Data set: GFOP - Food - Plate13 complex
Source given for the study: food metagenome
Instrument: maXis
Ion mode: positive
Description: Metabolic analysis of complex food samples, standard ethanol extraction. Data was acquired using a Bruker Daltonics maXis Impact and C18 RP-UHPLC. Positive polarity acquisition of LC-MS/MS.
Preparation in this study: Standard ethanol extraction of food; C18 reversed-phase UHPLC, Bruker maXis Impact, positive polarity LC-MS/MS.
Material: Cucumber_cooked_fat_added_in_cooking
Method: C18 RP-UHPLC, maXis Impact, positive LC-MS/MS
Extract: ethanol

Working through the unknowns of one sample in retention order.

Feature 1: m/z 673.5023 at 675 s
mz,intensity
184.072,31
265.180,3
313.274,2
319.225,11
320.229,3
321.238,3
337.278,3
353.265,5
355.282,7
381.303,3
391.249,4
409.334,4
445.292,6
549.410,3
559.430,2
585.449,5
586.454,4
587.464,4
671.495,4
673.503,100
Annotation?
Formula candidates: C41H69O7+ 0.30; C39H70NaO7+ 0.15. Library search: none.

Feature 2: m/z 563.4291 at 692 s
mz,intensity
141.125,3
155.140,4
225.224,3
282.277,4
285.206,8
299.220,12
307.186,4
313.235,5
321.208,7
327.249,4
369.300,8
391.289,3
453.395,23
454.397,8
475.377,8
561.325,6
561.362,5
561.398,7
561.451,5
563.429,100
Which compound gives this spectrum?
Tentative composition C32H60NaO6+.

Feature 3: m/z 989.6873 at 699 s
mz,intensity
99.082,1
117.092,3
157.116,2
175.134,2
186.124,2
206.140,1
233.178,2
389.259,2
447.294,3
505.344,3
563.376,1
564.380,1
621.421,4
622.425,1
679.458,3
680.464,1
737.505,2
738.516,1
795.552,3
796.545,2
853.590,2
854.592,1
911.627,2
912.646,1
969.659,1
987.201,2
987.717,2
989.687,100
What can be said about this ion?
Fragments with one fitting formula: 99.082 C6H11O+. No confident formula. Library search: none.

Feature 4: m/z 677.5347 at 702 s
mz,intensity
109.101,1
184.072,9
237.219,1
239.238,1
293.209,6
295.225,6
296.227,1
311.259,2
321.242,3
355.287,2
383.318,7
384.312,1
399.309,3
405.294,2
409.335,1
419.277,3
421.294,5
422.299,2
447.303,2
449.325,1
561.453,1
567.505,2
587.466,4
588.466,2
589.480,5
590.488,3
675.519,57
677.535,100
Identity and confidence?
Assigned ions: 421.294 C23H42NaO5+, 419.277 C23H40NaO5+, 383.318 C23H43O4+. Tentative composition C39H74NaO7+.

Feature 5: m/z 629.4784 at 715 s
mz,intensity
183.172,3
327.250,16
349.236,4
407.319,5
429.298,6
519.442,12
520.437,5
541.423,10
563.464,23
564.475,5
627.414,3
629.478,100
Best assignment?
Tentative composition C37H66NaO6+.

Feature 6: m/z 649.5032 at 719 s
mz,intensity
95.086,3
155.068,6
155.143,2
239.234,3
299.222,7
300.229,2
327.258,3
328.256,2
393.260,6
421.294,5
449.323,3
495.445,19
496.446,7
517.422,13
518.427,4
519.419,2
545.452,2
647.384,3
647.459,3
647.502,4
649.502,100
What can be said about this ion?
Tentative composition C37H70NaO7+.

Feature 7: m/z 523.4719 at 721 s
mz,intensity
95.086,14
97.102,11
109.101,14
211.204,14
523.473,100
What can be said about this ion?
The ion is C33H63O4+. Likely class: Glycerolipids. A better scan would help confirm this.

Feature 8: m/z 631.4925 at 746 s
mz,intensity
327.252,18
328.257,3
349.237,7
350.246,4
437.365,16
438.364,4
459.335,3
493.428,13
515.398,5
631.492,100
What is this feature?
Tentative composition C37H68NaO6+.

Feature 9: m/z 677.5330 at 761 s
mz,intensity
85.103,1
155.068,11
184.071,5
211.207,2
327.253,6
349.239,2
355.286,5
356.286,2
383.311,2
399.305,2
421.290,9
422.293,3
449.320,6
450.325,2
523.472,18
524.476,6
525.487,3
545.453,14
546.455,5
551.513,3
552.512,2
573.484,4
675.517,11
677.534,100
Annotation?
Tentative composition C39H74NaO7+.

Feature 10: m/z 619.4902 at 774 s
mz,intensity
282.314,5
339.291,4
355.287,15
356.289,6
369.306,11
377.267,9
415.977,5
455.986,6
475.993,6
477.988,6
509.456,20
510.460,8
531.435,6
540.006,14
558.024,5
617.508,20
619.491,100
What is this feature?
The ion is C36H68NaO6+.

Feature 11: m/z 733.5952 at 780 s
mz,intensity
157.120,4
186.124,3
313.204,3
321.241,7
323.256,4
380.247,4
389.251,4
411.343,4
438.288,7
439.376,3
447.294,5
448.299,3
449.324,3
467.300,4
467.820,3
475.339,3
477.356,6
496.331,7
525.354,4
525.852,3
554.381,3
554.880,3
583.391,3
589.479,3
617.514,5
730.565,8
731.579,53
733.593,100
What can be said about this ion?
Formula candidates: C40H81N2O9+ 0.09. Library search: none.

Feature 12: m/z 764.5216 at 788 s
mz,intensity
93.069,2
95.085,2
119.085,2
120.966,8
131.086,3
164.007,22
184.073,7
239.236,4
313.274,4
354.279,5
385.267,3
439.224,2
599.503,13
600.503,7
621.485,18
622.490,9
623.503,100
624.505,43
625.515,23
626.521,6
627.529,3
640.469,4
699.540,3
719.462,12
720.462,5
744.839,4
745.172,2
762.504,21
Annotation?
Precursor loses C2H7N to 719.462, C2H8NO4P to 623.503. Tentative composition C43H75NO8P+.
